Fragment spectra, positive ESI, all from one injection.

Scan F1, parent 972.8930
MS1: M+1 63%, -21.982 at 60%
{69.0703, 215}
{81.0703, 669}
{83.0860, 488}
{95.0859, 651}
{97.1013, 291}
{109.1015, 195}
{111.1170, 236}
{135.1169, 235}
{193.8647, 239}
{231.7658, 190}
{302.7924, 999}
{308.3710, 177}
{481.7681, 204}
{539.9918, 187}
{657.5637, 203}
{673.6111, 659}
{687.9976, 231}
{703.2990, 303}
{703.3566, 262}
Ion formula C62H118NO6+; adduct and structure open. It comes off at 21.7 min. Collision energy 30.

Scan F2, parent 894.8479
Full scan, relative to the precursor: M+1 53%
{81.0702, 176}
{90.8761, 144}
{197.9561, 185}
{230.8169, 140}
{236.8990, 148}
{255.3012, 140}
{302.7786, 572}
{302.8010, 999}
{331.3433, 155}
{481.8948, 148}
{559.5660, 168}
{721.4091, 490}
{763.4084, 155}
Best ion formula, uncertain: C56H112NO6+. This scan alone may not settle the call. Some main peaks are unassigned, so the spectrum may be mixed. It comes off at 21.7 min. Collision energy 30.

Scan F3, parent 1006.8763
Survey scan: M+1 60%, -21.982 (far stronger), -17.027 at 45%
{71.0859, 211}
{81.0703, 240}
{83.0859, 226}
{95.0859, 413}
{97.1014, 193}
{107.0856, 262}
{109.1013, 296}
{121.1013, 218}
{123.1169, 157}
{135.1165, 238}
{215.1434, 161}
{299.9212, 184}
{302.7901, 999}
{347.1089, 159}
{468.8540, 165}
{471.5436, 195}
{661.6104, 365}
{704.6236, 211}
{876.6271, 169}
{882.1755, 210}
Best ion formula, uncertain: C65H116NO6+. This scan alone may not settle the call. It comes off at 21.5 min. Collision energy 30.

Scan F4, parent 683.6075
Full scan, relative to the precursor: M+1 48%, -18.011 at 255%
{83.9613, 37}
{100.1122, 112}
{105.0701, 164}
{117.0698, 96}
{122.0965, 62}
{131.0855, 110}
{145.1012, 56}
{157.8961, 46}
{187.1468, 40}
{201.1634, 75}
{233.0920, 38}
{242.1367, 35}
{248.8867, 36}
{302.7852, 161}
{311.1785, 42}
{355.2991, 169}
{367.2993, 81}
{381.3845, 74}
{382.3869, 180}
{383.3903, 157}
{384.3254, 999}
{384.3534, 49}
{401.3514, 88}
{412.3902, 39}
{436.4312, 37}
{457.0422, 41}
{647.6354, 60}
No annotation. It comes off at 21.6 min. Collision energy 30.

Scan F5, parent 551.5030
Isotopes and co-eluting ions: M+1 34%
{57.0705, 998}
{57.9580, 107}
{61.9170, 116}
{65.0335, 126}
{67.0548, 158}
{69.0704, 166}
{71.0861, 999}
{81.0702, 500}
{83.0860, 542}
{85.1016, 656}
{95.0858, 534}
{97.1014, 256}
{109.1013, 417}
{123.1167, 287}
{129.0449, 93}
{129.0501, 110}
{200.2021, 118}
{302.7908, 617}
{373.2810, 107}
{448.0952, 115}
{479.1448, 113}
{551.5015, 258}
Best ion formula, uncertain: C35H67O4+. It comes off at 21.5 min. Collision energy 30.
Annotated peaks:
- m/z 551.5015 C35H67O4+ (precursor)
- m/z 123.1167 C9H15+
- m/z 109.1013 C8H13+
- m/z 97.1014 C7H13+
- m/z 95.0858 C7H11+
- m/z 85.1016 C6H13+
- m/z 83.0860 C6H11+
- m/z 81.0702 C6H9+
- m/z 71.0861 C5H11+
- m/z 69.0704 C5H9+
- m/z 67.0548 C5H7+
- m/z 57.0705 C4H9+

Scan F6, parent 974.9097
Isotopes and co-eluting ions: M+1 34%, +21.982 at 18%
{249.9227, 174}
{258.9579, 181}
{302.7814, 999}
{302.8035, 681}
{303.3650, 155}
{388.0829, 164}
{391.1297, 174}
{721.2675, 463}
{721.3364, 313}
Best ion formula, uncertain: C62H120NO6+. Some main peaks are unassigned, so the spectrum may be mixed. It comes off at 21.6 min. Collision energy 30.

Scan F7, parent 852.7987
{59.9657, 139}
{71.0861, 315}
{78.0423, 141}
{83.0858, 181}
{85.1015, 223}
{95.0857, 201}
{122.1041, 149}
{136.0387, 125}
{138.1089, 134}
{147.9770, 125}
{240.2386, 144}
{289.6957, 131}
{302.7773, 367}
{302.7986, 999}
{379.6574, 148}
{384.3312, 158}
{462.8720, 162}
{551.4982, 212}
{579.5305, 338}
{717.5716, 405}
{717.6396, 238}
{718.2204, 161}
Unknown. It comes off at 21.7 min. Collision energy 30.

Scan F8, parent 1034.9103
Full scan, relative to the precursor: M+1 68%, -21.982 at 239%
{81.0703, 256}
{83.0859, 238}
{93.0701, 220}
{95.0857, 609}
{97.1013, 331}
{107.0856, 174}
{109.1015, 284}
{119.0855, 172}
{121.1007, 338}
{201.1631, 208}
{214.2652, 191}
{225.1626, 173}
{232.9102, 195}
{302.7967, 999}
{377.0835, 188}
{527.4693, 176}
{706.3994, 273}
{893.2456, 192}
Ion formula C67H120NO6+; adduct and structure open. It comes off at 21.7 min. Collision energy 30.
Annotated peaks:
- m/z 121.1007 C9H13+
- m/z 119.0855 C9H11+
- m/z 109.1015 C8H13+
- m/z 107.0856 C8H11+
- m/z 97.1013 C7H13+
- m/z 95.0857 C7H11+
- m/z 93.0701 C7H9+
- m/z 83.0859 C6H11+
- m/z 81.0703 C6H9+

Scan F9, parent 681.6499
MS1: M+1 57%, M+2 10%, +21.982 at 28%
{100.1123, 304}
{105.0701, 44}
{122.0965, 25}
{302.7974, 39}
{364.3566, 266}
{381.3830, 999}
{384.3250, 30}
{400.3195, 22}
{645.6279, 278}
Ion formula C42H85N2O4+; adduct and structure open. It comes off at 21.6 min. Collision energy 30.

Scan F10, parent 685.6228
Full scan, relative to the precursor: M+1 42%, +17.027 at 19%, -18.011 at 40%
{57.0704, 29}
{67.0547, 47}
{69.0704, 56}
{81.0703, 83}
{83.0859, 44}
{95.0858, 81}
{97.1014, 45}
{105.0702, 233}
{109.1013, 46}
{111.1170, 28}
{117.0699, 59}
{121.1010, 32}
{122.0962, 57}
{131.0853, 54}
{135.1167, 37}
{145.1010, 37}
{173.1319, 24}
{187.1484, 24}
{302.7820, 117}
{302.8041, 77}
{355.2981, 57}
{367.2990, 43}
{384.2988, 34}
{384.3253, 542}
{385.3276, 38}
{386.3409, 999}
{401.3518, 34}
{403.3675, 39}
Best ion formula, uncertain: C44H81N2O3+. It comes off at 21.7 min. Collision energy 30.

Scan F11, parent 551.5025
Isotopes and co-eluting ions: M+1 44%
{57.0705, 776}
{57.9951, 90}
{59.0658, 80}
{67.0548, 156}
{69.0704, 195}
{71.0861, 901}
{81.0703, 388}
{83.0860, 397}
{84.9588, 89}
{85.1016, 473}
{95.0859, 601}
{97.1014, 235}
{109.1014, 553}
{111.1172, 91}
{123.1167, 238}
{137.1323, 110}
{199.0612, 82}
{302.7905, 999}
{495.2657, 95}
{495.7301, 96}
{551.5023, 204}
Ion formula C35H67O4+; adduct and structure open. Class: Glycerolipids. It comes off at 21.7 min. Collision energy 30.
Annotated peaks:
- m/z 551.5023 C35H67O4+ (precursor)
- m/z 137.1323 C10H17+
- m/z 123.1167 C9H15+
- m/z 111.1172 C8H15+
- m/z 109.1014 C8H13+
- m/z 97.1014 C7H13+
- m/z 95.0859 C7H11+
- m/z 85.1016 C6H13+
- m/z 83.0860 C6H11+
- m/z 81.0703 C6H9+
- m/z 71.0861 C5H11+
- m/z 69.0704 C5H9+
- m/z 67.0548 C5H7+
- m/z 57.0705 C4H9+

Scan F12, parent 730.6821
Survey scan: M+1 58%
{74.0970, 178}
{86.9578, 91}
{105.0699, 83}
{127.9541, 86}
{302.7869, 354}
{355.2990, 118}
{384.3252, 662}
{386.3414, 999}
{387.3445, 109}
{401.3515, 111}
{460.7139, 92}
Unassigned. It comes off at 21.6 min. Collision energy 30.

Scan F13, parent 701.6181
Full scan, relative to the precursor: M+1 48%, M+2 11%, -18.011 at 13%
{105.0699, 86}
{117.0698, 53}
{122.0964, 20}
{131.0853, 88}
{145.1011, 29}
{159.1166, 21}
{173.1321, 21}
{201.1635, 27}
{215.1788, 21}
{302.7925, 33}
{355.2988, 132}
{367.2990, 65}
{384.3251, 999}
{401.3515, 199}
Best ion formula, uncertain: C44H81N2O4+. Class: Fatty Acyls. It comes off at 21.8 min. Collision energy 30.
Candidates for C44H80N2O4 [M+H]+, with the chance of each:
- CCCCCCC(O)CCCCCCCCCCC(=O)NCc1cccc(CNC(=O)CCCCCCCCCCC(O)CCCCCC)c1 (51%)
- other (49%)
Annotated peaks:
- m/z 131.0853 C10H11+
- m/z 117.0698 C9H9+
- m/z 105.0699 C8H9+

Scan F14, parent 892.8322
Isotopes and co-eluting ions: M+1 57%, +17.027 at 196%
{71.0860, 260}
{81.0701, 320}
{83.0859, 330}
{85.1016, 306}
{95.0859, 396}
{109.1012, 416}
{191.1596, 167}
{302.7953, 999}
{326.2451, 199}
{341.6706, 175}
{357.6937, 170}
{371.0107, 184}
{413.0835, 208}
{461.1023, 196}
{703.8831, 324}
Best ion formula, uncertain: C56H110NO6+. This scan alone may not settle the call. It comes off at 21.6 min. Collision energy 30.

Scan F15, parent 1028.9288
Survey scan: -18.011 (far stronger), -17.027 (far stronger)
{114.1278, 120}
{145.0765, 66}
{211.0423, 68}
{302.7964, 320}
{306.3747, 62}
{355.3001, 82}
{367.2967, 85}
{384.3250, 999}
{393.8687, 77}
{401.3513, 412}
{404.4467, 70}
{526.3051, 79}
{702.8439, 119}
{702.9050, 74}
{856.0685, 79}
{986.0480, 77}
Not annotated. It comes off at 21.7 min. Collision energy 30.

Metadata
Acquired on: Thermo Q Exactive HF-X Orbitrap
Method: data-dependent MS2, positive mode
Run type: pooled QC
Sample: material: Hep3B Cells; chromatography: Reversed phase; Thermo Accucore C30 (150 x 2.1mm,2.6um)
Dataset: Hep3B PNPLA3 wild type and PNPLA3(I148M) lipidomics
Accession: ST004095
